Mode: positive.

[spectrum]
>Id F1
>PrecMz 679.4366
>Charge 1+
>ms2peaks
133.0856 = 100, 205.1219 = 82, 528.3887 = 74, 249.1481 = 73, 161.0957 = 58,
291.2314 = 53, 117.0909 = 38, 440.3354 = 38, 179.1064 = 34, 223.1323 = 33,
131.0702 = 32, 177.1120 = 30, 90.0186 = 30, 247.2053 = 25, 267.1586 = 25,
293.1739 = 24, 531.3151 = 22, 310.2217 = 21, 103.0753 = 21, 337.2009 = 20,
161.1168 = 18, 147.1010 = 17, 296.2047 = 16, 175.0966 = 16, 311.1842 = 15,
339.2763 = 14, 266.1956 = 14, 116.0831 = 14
Ion formula probably C33H63N2O12+. Confidence 0.56. tR 16.6 min.
Peak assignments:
  531.3151 = C27H47O10+
  528.3887 = C29H54NO7+
  440.3354 = C25H46NO5+
  337.2009 = C19H29O5+
  311.1842 = C17H27O5+
  310.2217 = C14H32NO6+
  293.1739 = C17H25O4+
  291.2314 = C19H31O2+
  267.1586 = C15H23O4+
  266.1956 = C12H28NO5+
  249.1481 = C15H21O3+
  247.2053 = C17H27O+
  223.1323 = C13H19O3+
  205.1219 = C13H17O2+
  179.1064 = C11H15O2+
  177.1120 = C8H17O4+
  175.0966 = C8H15O4+
  161.1168 = C8H17O3+
  161.0957 = C11H13O+
  147.1010 = C7H15O3+
  133.0856 = C6H13O3+
  131.0702 = C6H11O3+
  117.0909 = C6H13O2+
  103.0753 = C5H11O2+
  90.0186 = C2H4NO3+

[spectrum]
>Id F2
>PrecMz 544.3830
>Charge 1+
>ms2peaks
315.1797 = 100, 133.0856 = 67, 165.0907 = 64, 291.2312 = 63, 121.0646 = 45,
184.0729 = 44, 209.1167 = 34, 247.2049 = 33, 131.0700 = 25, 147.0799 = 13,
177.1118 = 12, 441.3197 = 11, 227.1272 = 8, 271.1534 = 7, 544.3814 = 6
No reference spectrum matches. Tentative formulas, best first: C29H54NO8+ (96% of fragment height). Assuming C29H54NO8+: fragments: 441.3197 C25H45O6+, 315.1797 C16H27O6+, 291.2312 C19H31O2+, 271.1534 C14H23O5+, 247.2049 C17H27O+, 227.1272 C12H19O4+, 209.1167 C12H17O3+, 165.0907 C10H13O2+, 147.0799 C10H11O+, 131.0700 C6H11O3+, 121.0646 C8H9O+. tR 16.7 min.

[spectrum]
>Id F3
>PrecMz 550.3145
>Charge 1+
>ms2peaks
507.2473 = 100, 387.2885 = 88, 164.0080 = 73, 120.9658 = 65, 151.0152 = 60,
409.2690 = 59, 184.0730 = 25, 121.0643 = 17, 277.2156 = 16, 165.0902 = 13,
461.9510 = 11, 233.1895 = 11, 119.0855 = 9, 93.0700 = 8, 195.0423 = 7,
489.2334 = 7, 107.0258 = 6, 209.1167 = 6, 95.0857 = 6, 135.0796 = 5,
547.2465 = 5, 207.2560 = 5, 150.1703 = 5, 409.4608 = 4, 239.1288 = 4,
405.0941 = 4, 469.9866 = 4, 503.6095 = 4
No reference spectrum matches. No confident formula. By mass alone: 119.0855 C9H11+, 95.0857 C7H11+, 93.0700 C7H9+. tR 16.7 min.

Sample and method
Species: Homo sapiens
MS platform: LTQ Orbitrap Velos
Preparation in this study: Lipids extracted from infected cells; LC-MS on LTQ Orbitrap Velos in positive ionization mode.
Time: 60 h post-infection
Method: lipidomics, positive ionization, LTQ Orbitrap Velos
Strain: 2B4
Treatment: icSARS-CoV infection
Dose: MOI 5
Material: cells
Project: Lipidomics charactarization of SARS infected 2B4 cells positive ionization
Keywords: proteomics
